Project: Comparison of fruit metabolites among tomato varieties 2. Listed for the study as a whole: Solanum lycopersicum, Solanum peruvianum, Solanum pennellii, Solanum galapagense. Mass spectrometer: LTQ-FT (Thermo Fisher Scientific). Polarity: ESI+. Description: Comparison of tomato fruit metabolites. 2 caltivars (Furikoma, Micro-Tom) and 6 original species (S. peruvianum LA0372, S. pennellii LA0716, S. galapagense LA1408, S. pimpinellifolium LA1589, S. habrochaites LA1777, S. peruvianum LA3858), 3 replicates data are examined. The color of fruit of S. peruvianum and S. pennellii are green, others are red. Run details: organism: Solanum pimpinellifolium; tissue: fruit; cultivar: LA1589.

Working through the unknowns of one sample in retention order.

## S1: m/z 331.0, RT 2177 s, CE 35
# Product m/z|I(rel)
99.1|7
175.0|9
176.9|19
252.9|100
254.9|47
Likely inorganic or metal-containing ion. Confidence 0.65.

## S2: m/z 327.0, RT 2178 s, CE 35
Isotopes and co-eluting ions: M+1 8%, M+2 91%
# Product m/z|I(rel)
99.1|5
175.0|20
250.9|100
Likely inorganic or metal-containing ion. Confidence 0.65.

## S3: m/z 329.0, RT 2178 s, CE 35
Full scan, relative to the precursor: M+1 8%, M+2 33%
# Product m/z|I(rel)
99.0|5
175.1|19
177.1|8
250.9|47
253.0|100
Likely inorganic or metal-containing ion. Confidence 0.65.

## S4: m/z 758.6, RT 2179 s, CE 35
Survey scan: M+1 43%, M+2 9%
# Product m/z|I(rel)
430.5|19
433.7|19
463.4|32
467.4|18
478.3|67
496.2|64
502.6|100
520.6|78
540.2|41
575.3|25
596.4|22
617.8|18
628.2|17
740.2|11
Best ion formula, uncertain: C42H81NO8P+. This scan alone may not settle the call.

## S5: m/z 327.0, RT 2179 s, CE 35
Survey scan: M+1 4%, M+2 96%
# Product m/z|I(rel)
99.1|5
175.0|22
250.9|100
Likely inorganic or metal-containing ion. Confidence 0.65.

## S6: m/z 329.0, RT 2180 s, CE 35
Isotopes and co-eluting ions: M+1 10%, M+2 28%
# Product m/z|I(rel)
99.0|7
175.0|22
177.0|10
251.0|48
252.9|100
Likely inorganic or metal-containing ion. Confidence 0.80.

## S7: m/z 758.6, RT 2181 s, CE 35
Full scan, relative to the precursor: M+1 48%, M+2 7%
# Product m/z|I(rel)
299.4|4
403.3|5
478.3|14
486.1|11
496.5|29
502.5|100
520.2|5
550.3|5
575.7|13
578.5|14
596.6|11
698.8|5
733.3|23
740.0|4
Best ion formula, uncertain: C42H81NO8P+. This scan alone may not settle the call. Confidence 0.71.

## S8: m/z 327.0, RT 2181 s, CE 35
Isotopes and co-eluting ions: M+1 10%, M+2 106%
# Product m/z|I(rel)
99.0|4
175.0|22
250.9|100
Likely inorganic or metal-containing ion. Confidence 0.65.

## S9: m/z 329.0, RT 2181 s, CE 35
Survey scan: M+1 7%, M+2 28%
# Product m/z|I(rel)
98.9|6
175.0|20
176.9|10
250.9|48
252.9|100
Likely inorganic or metal-containing ion. Confidence 0.65.

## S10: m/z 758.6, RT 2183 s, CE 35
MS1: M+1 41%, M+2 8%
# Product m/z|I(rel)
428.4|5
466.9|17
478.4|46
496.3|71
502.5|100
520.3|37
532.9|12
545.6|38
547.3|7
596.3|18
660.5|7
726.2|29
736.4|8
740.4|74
Best ion formula, uncertain: C42H81NO8P+. This scan alone may not settle the call.

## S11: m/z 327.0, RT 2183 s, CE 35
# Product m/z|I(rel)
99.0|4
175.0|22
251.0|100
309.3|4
Likely inorganic or metal-containing ion. This scan alone may not settle the call. Confidence 0.78.

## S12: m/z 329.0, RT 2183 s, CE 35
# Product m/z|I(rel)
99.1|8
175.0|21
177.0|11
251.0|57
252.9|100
Likely inorganic or metal-containing ion. Confidence 0.65.

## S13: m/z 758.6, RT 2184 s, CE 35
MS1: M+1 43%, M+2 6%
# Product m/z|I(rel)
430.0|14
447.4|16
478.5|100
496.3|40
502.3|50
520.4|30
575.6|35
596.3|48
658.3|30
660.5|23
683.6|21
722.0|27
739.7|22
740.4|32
Best ion formula, uncertain: C42H81NO8P+. This scan alone may not settle the call.

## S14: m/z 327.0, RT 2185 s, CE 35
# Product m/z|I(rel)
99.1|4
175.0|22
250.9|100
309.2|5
Likely inorganic or metal-containing ion. This scan alone may not settle the call. Confidence 0.78.

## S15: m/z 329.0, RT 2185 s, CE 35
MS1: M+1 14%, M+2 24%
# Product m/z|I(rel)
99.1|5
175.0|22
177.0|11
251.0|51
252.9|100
Likely inorganic or metal-containing ion. Confidence 0.80.

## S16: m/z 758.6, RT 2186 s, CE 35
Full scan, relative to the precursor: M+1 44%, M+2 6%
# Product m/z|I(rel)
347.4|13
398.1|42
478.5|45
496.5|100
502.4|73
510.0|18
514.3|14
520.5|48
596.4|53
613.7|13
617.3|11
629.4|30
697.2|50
Best ion formula, uncertain: C42H81NO8P+. This scan alone may not settle the call.

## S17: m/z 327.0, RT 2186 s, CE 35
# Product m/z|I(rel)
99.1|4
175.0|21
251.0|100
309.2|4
Likely inorganic or metal-containing ion. Confidence 0.80.

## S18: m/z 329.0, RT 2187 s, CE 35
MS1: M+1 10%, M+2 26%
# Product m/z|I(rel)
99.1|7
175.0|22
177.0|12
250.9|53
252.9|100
Likely inorganic or metal-containing ion. This scan alone may not settle the call. Confidence 0.78.

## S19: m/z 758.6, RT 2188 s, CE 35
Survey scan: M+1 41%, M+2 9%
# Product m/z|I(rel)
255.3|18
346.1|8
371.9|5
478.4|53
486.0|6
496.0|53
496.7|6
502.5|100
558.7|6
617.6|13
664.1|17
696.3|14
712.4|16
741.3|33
Best ion formula, uncertain: C42H81NO8P+. This scan alone may not settle the call. Confidence 0.71.

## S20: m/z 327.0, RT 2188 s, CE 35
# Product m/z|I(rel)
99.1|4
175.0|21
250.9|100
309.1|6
Likely inorganic or metal-containing ion. This scan alone may not settle the call. Confidence 0.78.

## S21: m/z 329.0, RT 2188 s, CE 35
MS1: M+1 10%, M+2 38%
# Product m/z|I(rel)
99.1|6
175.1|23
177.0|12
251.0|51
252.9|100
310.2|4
Likely inorganic or metal-containing ion. This scan alone may not settle the call. Confidence 0.78.

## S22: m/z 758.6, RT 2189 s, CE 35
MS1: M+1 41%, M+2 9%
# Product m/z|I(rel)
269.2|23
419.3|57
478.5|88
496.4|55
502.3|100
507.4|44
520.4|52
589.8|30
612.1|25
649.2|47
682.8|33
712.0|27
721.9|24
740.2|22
Best ion formula, uncertain: C42H81NO8P+. This scan alone may not settle the call. Confidence 0.71.

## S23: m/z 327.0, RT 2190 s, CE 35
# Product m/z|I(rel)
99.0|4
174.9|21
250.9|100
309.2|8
Likely inorganic or metal-containing ion. Confidence 0.65.

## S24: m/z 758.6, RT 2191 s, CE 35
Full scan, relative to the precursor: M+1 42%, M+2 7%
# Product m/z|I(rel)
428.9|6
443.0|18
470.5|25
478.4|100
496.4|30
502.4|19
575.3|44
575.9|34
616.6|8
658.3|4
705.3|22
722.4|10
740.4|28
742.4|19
Best ion formula, uncertain: C42H81NO8P+. This scan alone may not settle the call.

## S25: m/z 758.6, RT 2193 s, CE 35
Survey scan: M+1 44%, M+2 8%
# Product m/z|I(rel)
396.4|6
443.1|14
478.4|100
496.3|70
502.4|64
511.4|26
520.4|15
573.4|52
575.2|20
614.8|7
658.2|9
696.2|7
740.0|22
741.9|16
Best ion formula, uncertain: C42H81NO8P+. This scan alone may not settle the call.

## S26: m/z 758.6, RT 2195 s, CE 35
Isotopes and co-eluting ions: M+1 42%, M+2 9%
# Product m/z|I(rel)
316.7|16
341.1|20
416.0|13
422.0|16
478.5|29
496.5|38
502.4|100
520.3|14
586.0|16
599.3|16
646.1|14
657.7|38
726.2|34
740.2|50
Best ion formula, uncertain: C42H81NO8P+. This scan alone may not settle the call.

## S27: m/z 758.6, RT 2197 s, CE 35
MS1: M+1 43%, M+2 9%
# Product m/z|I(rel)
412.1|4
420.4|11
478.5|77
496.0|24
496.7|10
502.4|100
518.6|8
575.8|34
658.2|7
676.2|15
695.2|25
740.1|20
Best ion formula, uncertain: C42H81NO8P+. This scan alone may not settle the call.

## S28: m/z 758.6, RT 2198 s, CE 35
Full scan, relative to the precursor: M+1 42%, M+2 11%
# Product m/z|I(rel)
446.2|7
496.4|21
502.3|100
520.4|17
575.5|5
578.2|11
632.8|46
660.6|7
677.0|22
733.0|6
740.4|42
Best ion formula, uncertain: C42H81NO8P+. This scan alone may not settle the call.

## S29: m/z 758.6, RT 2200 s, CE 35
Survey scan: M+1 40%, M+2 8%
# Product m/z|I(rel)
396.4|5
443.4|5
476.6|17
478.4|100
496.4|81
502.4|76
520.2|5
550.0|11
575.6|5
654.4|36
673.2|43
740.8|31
Best ion formula, uncertain: C42H81NO8P+. This scan alone may not settle the call. Confidence 0.71.
